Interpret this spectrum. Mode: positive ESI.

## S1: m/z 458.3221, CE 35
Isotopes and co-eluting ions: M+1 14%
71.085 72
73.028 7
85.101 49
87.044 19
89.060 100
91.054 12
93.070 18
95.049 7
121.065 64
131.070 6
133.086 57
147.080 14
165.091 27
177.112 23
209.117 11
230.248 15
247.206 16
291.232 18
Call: Reads as multiply charged ion. Another ion of the same compound would help confirm this. Confidence 0.90. Retention time: 2.0 min.

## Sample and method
Species: Homo sapiens
Mass spectrometer: Obitrap ID-X Tribrid
Method: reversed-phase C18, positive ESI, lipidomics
Decomposition stage: Fresh
Material: tibial bone
Clinical group: deceased body donor
Time: 2-10 days (fresh, pre-placement)
Data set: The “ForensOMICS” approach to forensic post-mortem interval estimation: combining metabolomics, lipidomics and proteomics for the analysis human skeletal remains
